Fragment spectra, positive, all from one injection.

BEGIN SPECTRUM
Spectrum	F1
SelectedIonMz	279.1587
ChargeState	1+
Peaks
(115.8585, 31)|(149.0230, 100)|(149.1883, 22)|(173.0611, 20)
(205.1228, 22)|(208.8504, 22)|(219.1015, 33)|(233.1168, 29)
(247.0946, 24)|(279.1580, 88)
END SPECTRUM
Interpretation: Best ion formula, uncertain: C16H23O4+. tR 559 s.

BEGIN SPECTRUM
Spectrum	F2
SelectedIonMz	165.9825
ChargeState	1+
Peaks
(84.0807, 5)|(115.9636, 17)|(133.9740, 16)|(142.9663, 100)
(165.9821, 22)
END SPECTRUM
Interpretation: Reads as inorganic or metal-containing ion. (p = 0.80). tR 560 s.

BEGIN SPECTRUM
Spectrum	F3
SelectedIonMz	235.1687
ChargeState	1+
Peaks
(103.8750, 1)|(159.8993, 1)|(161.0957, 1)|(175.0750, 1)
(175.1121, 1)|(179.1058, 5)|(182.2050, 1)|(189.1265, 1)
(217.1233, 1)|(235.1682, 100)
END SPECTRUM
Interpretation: Best ion formula, uncertain: C15H23O2+. tR 569 s.

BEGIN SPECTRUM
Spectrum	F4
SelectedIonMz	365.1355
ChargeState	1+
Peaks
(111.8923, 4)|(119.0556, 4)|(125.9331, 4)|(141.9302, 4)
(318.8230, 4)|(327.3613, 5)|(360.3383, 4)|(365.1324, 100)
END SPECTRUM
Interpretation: Best ion formula, uncertain: C20H22NaO5+. A better scan would help confirm this. tR 579 s.

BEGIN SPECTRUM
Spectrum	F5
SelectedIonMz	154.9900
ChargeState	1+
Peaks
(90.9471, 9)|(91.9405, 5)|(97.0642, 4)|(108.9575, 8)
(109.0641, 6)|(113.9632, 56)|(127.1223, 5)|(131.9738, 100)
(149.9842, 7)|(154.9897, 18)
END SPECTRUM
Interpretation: Reads as inorganic or metal-containing ion. (p = 0.80). tR 582 s.

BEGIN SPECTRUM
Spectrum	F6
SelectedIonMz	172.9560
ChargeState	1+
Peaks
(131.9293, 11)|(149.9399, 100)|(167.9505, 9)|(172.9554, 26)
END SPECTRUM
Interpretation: Reads as inorganic or metal-containing ion. (p = 0.80). tR 582 s.

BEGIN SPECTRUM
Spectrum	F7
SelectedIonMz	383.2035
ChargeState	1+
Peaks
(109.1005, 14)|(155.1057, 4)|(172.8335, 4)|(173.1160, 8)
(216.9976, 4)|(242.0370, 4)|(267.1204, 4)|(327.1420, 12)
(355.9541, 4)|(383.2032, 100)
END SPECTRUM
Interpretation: [M+Na]+ of C18H32O7, probably Tributyl citrate, CCCCOC(=O)CC(O)(CC(=O)OCCCC)C(=O)OCCCC. tR 588 s.

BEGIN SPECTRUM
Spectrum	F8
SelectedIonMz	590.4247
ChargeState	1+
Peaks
(71.0851, 22) "C5H11+"|(85.1005, 17) "C6H13+"|(89.0591, 96)|(121.0640, 29) "C8H9O+"
(133.0853, 95)|(165.0903, 36) "C10H13O2+"|(177.1114, 24)|(209.1165, 14) "C12H17O3+"
(247.2046, 68) "C17H27O+"|(291.2306, 100) "C19H31O2+"
END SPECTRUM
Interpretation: Tentatively CCCCCCCCCc1ccc(OCCOCCOCCOCCOCCOCCOCCOCCO)cc1 or a related isomer (C31H56O9, [M+NH4]+). Class: Phenol ethers. (p = 0.52). tR 597 s.
Possible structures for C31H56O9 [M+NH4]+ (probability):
CCCCCCCCCc1ccc(OCCOCCOCCOCCOCCOCCOCCOCCO)cc1 30%
CCCCCCC(C)(C)c1ccc(OCCOCCOCCOCCOCCOCCOCCOCCO)cc1 20%
something else 50%

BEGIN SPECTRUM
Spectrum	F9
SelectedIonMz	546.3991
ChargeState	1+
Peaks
(71.0855, 18) "C5H11+"|(85.1011, 18) "C6H13+"|(89.0591, 82)|(121.0645, 36) "C8H9O+"
(133.0854, 95)|(147.0803, 17) "C10H11O+"|(165.0901, 43) "C10H13O2+"|(177.1112, 24)
(247.2048, 56) "C17H27O+"|(291.2311, 100) "C19H31O2+"
END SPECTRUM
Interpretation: Tentatively CCCCCCCCCc1ccc(OCCOCCOCCOCCOCCOCCOCCO)cc1 or a related isomer (C29H52O8, [M+NH4]+). Class: Benzene and substituted derivatives. (p = 0.52). tR 599 s.
Possible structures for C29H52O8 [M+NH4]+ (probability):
CCCCCCCCCc1ccc(OCCOCCOCCOCCOCCOCCOCCO)cc1 21%
CCCCCCC(C)(C)c1ccc(OCCOCCOCCOCCOCCOCCOCCO)cc1 18%
something else 61%

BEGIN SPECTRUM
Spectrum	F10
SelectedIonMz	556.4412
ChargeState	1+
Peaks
(89.0592, 82) "C4H9O2+"|(107.0696, 7) "C4H11O3+"|(130.0858, 5)|(133.0854, 100) "C6H13O3+"
(177.1116, 26) "C8H17O4+"|(283.1742, 4) "C12H27O7+"|(327.1989, 5) "C14H31O8+"|(371.2261, 10) "C16H35O9+ (loss of C12H27N)"
END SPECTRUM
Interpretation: Tentatively Octaethylene glycol monododecyl ether, CCCCCCCCCCCCOCCOCCOCCOCCOCCOCCOCCOCCO or a related isomer (C28H58O9, [M+NH4]+). Class: Organooxygen compounds. (p = 0.53). tR 604 s.
Possible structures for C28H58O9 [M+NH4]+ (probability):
Octaethylene glycol monododecyl ether, CCCCCCCCCCCCOCCOCCOCCOCCOCCOCCOCCOCCO 43%
something else 57%

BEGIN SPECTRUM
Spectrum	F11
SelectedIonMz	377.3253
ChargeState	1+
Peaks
(57.0694, 18) "C4H9+"|(71.0850, 44) "C5H11+"|(85.1006, 42) "C6H13+"|(89.0591, 100)
(107.0695, 16) "C4H11O3+"|(130.0850, 5)|(133.0853, 77)|(151.0957, 17) "C6H15O4+"
(177.1114, 12)|(195.1218, 45) "C8H19O5+ (loss of C13H26)"
END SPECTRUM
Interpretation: Tentatively 2-[2-[2-(2-tridecoxyethoxy)ethoxy]ethoxy]ethanol, CCCCCCCCCCCCCOCCOCCOCCOCCO or a related isomer (C21H44O5, [M+H]+). Class: Organooxygen compounds. (p = 0.58). tR 617 s.
Possible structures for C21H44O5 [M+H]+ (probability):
2-[2-[2-(2-tridecoxyethoxy)ethoxy]ethoxy]ethanol, CCCCCCCCCCCCCOCCOCCOCCOCCO 58%
something else 42%

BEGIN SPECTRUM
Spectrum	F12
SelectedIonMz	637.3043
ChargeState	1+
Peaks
(83.0484, 4) "C5H7O+"|(147.1164, 9) "C11H15+"|(239.0450, 4) "C11H12O4P+"|(337.0220, 28) "C11H15O8P2+"
(393.0847, 51) "C15H23O8P2+"|(469.1147, 13) "C21H27O8P2+ (loss of C12H24)"|(525.1777, 75) "C25H35O8P2+ (loss of C8H16)"|(581.2405, 100) "C29H43O8P2+ (loss of C4H8)"
(604.1057, 4)|(637.3120, 6)
END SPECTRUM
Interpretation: Tentatively CC(C)(C)c1ccc(OP2(=O)OCC3(CO2)COP(=O)(Oc2ccc(C(C)(C)C)cc2C(C)(C)C)OC3)c(C(C)(C)C)c1 (C33H50O8P2, [M+H]+). (p = 0.64). tR 634 s.
Possible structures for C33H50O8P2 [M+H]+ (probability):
CC(C)(C)c1ccc(OP2(=O)OCC3(CO2)COP(=O)(Oc2ccc(C(C)(C)C)cc2C(C)(C)C)OC3)c(C(C)(C)C)c1 64%
something else 36%

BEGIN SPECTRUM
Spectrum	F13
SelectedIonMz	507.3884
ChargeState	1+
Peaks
(71.0852, 6) "C5H11+"|(85.1004, 4) "C6H13+"|(87.0435, 100) "C4H7O2+"|(469.3225, 4)
END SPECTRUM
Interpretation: Tentatively CCCCCCCCCCCCCOCCOCCOCCOCCOCCOCCOC(C)=O or a related isomer (C27H54O8, [M+H]+). Class: Carboxylic acids and derivatives. (p = 0.61). tR 640 s.
Possible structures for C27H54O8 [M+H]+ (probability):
CCCCCCCCCCCCCOCCOCCOCCOCCOCCOCCOC(C)=O 61%
something else 39%

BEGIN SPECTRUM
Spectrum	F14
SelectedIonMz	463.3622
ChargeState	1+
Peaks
(71.9771, 6)|(87.0436, 100) "C4H7O2+"|(127.1242, 8)|(169.9977, 6)
(173.9851, 6)|(239.8896, 6)|(293.3500, 6)|(295.7732, 7)
(341.1613, 6)|(441.3191, 9)
END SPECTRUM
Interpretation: Best ion formula, uncertain: C25H51O7+. A better scan would help confirm this. (p = 0.74). tR 643 s.

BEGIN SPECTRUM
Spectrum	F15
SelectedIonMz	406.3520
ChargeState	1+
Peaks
(71.0851, 7) "C5H11+"|(85.1006, 7) "C6H13+"|(87.0435, 100) "C4H7O2+"|(248.1612, 15)
(266.1717, 34)
END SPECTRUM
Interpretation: Likely formula C22H44O5 ([M+NH4]+, ion C22H48NO5+). A better scan would help confirm this. (p = 0.89). tR 654 s.
Possible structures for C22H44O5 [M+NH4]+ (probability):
CCCCCCCCCCCCCCOCCOCCOCCOC(C)=O (in silico) 20%
something else 80%

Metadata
Instrument: Q Exactive
Run type: blank
Study: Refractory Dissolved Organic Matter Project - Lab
Tags: dissolved organic matter
